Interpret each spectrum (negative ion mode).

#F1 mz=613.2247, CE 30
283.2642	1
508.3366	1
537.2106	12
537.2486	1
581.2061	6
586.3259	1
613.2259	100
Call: Ranked ion formulas (unconfirmed): C32H37O12- 0.17. Retention time: 2.4 min.

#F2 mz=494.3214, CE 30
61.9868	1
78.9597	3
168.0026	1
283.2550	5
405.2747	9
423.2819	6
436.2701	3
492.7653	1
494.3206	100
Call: Ion formula probably C24H49NO7P-. Another ion of the same compound would help confirm this. Retention time: 2.4 min.
Annotated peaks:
m/z 78.9597 O3P-
m/z 405.2747 C21H42O5P- loss of C3H7NO2
m/z 494.3206 precursor

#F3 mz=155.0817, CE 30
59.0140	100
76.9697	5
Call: Ion formula C7H11N2O2-; adduct and structure open. Retention time: 2.4 min.
Annotated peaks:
m/z 59.0140 C2H3O2- loss of C5H8N2

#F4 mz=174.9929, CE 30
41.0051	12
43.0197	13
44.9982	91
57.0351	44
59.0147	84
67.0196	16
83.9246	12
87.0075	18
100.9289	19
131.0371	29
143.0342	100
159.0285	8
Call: By mass alone: 59.0147 C2H3O2-, 43.0197 C2H3O-, 41.0051 C2HO-. The spectrum may be mixed. Retention time: 2.4 min.

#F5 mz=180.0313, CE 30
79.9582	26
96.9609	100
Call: Ion formula probably C5H10NO4S-. A better scan would help confirm this. Retention time: 2.4 min.
Annotated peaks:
m/z 96.9609 HO4S- loss of C5H9N

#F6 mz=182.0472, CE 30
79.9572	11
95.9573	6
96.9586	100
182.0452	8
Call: Ion formula probably C5H12NO4S-. Retention time: 2.4 min.
Annotated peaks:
m/z 96.9586 HO4S- loss of C5H11N

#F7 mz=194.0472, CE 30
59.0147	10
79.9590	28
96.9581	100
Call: Ion formula probably C6H12NO4S-. A better scan would help confirm this. Retention time: 2.4 min.
Annotated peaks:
m/z 59.0147 C2H3O2-
m/z 96.9581 HO4S- loss of C6H11N

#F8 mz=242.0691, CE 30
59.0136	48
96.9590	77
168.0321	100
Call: C7H16NO6S-; most likely C5H13NO4S as [M+CH3COO]-. No structure assigned. Another ion of the same compound would help confirm this. Retention time: 2.4 min.
Annotated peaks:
m/z 59.0136 C2H3O2-
m/z 96.9590 HO4S-
m/z 168.0321 C4H10NO4S- loss of C3H6O2

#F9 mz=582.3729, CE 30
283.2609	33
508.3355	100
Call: Likely the lipid LPC 18:0 (C26H54NO7P, [M+CH3COO]-). Retention time: 2.4 min.
Annotated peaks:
m/z 283.2609 C18H35O2-
m/z 508.3355 C25H51NO7P- loss of C3H6O2

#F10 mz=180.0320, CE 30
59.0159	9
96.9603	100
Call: Ion formula probably C5H10NO4S-. A better scan would help confirm this. Retention time: 2.4 min.
Annotated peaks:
m/z 96.9603 HO4S- loss of C5H9N

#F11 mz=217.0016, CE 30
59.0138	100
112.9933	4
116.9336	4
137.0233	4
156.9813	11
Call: Mass differences fit C2H4O2 to 156.9813. By mass alone: 59.0138 C2H3O2-. Ranked ion formulas (unconfirmed): C4H11O6P2- 0.14; C5H5N4O4S- 0.14. Retention time: 2.4 min.

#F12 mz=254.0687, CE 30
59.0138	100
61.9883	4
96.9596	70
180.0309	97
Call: Ion formula probably C8H16NO6S-. Another ion of the same compound would help confirm this. Retention time: 2.4 min.
Annotated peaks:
m/z 59.0138 C2H3O2-
m/z 96.9596 HO4S-

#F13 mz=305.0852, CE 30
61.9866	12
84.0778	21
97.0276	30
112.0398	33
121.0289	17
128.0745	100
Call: Ion formula probably C12H17O9-. A better scan would help confirm this. Some main peaks are unassigned, so the spectrum may be mixed. Retention time: 2.4 min.

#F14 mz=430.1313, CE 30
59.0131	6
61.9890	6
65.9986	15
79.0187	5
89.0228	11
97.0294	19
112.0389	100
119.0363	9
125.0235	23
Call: Ranked ion formulas (unconfirmed): C18H24NO11- 0.50; C25H20NO6- 0.15; C22H24NO6S- 0.15. The first would be C18H25NO11 as [M-H]-. If C18H24NO11-: fragments: 125.0235 C6H5O3-, 119.0363 C4H7O4-, 112.0389 C5H6NO2-, 97.0294 C5H5O2-, 89.0228 C3H5O3-, 79.0187 C5H3O-, 65.9986 C3NO-, 59.0131 C2H3O2-. Retention time: 2.4 min.

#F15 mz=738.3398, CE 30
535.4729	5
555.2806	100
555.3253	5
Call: Ranked ion formulas (unconfirmed): C47H48NO7- 0.36. Retention time: 2.4 min.

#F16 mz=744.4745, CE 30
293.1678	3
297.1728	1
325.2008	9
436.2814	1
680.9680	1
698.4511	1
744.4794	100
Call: Tentatively CCCCCCCCCCCCCCC=COCC(COP(=O)(O)OCCN)OC(=O)CC=CCC1C(O)CC(O)C1C=CC(O)CCCCC or a related isomer (C39H72NO10P, [M-H]-). Likely class: Glycerophospholipids. Retention time: 2.4 min.
Structure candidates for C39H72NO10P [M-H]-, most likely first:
CCCCCCCCCCCCCCC=COCC(COP(=O)(O)OCCN)OC(=O)CC=CCC1C(O)CC(O)C1C=CC(O)CCCCC, p=0.40
CCCCCCCCCCCCCCC=COC(COC(=O)CC=CCC1C(O)CC(O)C1C=CC(O)CCCCC)COP(=O)(O)OCCN, p=0.37
none of these, p=0.23
Annotated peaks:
m/z 325.2008 C18H29O5-
m/z 436.2814 C21H43NO6P-
m/z 744.4794 precursor

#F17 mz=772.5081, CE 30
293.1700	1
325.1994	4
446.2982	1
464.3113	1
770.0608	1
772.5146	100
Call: Tentatively CCCCCCCCCCCCCCCCC=COCC(COP(=O)(O)OCCN)OC(=O)CC=CCC1C(O)CC(O)C1C=CC(O)CCCCC or a related isomer (C41H76NO10P, [M-H]-). Retention time: 2.4 min.
Structure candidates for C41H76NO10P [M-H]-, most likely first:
CCCCCCCCCCCCCCCCC=COCC(COP(=O)(O)OCCN)OC(=O)CC=CCC1C(O)CC(O)C1C=CC(O)CCCCC, p=0.39
CCCCCCCCCCCCCCCCC=COC(COC(=O)CC=CCC1C(O)CC(O)C1C=CC(O)CCCCC)COP(=O)(O)OCCN, p=0.27
none of these, p=0.34
Annotated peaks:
m/z 446.2982 C23H45NO5P-
m/z 464.3113 C23H47NO6P-
m/z 772.5146 precursor

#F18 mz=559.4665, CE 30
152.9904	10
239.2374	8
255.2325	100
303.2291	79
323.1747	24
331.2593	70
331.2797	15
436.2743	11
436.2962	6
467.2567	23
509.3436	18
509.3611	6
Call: C36H63O4-; most likely C36H64O4 as [M-H]-. No structure assigned. A better scan would help confirm this. The spectrum may be mixed. Retention time: 2.4 min.
Structure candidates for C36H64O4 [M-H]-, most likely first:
10-hexadecanoyloxyicosa-11,14,17-trienoic acid, CCC=CCC=CCC=CC(CCCCCCCCC(=O)O)OC(=O)CCCCCCCCCCCCCCC, p=0.18
none of these, p=0.82
Annotated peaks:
m/z 239.2374 C16H31O-
m/z 255.2325 C16H31O2-
m/z 303.2291 C20H31O2-

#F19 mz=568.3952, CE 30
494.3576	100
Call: C28H59NO8P-; most likely C26H56NO6P as [M+CH3COO]-. No structure assigned. A better scan would help confirm this. Retention time: 2.4 min.
Annotated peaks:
m/z 494.3576 C25H53NO6P- loss of C3H6O2

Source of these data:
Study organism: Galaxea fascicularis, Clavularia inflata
Acquired on: ABI Sciex 6600 TripleTOF
Method: HILIC, negative mode
Material: whole coral holobiont
Time: 72 h
Treatment: control (27 °C)
This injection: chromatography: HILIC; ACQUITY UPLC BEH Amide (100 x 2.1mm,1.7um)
Study: Lineage-Specific Thermal Tolerance Mechanisms in Stony and Soft Corals: Insights from Photophysiology and Metabolomics
